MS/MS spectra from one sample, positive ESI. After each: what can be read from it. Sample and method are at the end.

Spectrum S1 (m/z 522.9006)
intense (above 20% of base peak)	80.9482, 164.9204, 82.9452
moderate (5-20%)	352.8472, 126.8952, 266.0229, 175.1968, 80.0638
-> Reads as inorganic or metal-containing ion. Retention time: 37 s.

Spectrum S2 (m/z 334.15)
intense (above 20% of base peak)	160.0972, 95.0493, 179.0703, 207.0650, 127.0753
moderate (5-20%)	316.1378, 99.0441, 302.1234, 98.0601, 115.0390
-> Fragments with one fitting formula: 160.0972 C7H14NO3+, 127.0753 C7H11O2+, 115.0390 C5H7O3+, 99.0441 C5H7O2+, 98.0601 C5H8NO+, 95.0493 C6H7O+. Retention time: 70 s.

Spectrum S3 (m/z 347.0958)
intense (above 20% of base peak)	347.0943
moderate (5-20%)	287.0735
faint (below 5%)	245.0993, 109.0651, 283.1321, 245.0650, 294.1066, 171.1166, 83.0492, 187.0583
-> Fragments with one fitting formula: 171.1166 C13H15+, 109.0651 C7H9O+, 83.0492 C5H7O+. Retention time: 78 s.

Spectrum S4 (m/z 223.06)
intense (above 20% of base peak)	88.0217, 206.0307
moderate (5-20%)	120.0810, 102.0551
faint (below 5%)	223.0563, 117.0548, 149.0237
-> Fragments with one fitting formula: 102.0551 C4H8NO2+. Retention time: 119 s.

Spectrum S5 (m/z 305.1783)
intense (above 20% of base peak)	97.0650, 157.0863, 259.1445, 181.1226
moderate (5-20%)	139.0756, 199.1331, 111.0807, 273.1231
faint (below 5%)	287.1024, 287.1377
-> Fragments with one fitting formula: 157.0863 C8H13O3+, 111.0807 C7H11O+, 97.0650 C6H9O+. Retention time: 154 s.

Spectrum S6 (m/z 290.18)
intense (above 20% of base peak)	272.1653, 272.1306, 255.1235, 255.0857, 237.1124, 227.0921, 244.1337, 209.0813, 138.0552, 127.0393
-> Unknown. Retention time: 180 s.

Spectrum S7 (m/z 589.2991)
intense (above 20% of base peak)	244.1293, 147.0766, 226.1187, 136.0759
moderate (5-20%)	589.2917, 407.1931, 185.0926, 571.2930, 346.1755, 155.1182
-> Fragments with one fitting formula: 155.1182 C8H15N2O+, 147.0766 C5H11N2O3+, 136.0759 C8H10NO+. Retention time: 221 s.

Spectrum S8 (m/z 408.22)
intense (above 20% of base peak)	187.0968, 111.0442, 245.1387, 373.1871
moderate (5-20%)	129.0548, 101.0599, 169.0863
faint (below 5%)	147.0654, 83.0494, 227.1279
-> Fragments with one fitting formula: 129.0548 C6H9O3+, 111.0442 C6H7O2+, 101.0599 C5H9O2+. Retention time: 402 s.

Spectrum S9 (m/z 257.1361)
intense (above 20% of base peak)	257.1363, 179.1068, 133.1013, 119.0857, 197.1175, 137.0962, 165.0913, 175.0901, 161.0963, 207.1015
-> Fragments with one fitting formula: 133.1013 C10H13+, 119.0857 C9H11+. Retention time: 424 s.

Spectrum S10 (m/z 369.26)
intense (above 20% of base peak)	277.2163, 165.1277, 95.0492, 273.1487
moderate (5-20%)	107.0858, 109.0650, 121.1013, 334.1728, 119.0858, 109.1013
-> Fragments with one fitting formula: 165.1277 C11H17O+, 121.1013 C9H13+, 119.0858 C9H11+, 109.1013 C8H13+, 109.0650 C7H9O+, 107.0858 C8H11+, 95.0492 C6H7O+. Retention time: 459 s.

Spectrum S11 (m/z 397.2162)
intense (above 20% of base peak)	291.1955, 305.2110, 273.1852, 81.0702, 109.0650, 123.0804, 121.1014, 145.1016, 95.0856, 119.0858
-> Fragments with one fitting formula: 145.1016 C11H13+, 123.0804 C8H11O+, 121.1014 C9H13+, 119.0858 C9H11+, 109.0650 C7H9O+, 95.0856 C7H11+, 81.0702 C6H9+. Retention time: 489 s.

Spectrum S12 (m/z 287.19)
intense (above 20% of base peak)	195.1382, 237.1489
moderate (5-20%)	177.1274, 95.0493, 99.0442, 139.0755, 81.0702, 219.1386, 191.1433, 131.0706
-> Fragments with one fitting formula: 95.0493 C6H7O+, 81.0702 C6H9+. Retention time: 503 s.

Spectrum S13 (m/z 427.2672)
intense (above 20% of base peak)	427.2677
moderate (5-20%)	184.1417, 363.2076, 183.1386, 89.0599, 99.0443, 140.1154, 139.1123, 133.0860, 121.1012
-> Fragments with one fitting formula: 139.1123 C9H15O+, 133.0860 C6H13O3+, 121.1012 C9H13+, 99.0443 C5H7O2+, 89.0599 C4H9O2+. Retention time: 503 s.

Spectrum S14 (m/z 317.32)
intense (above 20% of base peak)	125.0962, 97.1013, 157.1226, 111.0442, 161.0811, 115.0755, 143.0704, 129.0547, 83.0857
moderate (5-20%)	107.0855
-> Fragments with one fitting formula: 115.0755 C6H11O2+, 111.0442 C6H7O2+, 107.0855 C8H11+, 97.1013 C7H13+, 83.0857 C6H11+. Retention time: 593 s.

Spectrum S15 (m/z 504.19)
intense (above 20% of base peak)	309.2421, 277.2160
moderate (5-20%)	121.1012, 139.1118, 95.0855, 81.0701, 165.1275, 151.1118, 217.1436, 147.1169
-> Fragments with one fitting formula: 165.1275 C11H17O+, 151.1118 C10H15O+, 147.1169 C11H15+, 139.1118 C9H15O+, 121.1012 C9H13+, 95.0855 C7H11+, 81.0701 C6H9+. Retention time: 623 s.

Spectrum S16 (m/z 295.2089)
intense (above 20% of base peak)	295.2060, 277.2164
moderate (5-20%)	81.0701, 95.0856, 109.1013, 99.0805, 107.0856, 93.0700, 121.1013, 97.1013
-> Fragments with one fitting formula: 121.1013 C9H13+, 109.1013 C8H13+, 107.0856 C8H11+, 99.0805 C6H11O+, 97.1013 C7H13+, 95.0856 C7H11+, 93.0700 C7H9+, 81.0701 C6H9+. Retention time: 631 s.

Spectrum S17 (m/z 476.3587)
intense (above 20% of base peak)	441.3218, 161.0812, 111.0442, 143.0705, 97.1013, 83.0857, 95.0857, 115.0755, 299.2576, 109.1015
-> Fragments with one fitting formula: 161.0812 C7H13O4+, 143.0705 C7H11O3+, 115.0755 C6H11O2+, 111.0442 C6H7O2+, 109.1015 C8H13+, 97.1013 C7H13+, 95.0857 C7H11+, 83.0857 C6H11+. Retention time: 634 s.

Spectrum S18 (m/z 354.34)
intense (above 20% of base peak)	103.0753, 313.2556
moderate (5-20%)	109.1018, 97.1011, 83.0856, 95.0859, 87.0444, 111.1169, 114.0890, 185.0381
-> Fragments with one fitting formula: 111.1169 C8H15+, 109.1018 C8H13+, 103.0753 C5H11O2+, 97.1011 C7H13+, 95.0859 C7H11+, 87.0444 C4H7O2+, 83.0856 C6H11+. Retention time: 672 s.

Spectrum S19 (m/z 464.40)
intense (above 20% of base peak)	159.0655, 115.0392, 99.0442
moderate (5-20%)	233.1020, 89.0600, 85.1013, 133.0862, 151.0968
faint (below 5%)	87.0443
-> Fragments with one fitting formula: 159.0655 C7H11O4+, 151.0968 C6H15O4+, 133.0862 C6H13O3+, 115.0392 C5H7O3+, 99.0442 C5H7O2+, 89.0600 C4H9O2+, 85.1013 C6H13+. Retention time: 675 s.

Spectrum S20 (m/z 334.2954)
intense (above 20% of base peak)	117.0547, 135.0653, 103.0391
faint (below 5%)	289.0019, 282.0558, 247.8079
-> Fragments with one fitting formula: 117.0547 C5H9O3+, 103.0391 C4H7O3+. Retention time: 685 s.

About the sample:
Source given for the study: environmental samples
Mass spectrometer: Q Exactive
Preparation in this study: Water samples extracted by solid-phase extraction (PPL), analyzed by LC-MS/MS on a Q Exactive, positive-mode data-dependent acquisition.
Setting: coral reef, Moorea
Material: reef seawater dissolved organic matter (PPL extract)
Extract: solid-phase extraction (PPL)
Project: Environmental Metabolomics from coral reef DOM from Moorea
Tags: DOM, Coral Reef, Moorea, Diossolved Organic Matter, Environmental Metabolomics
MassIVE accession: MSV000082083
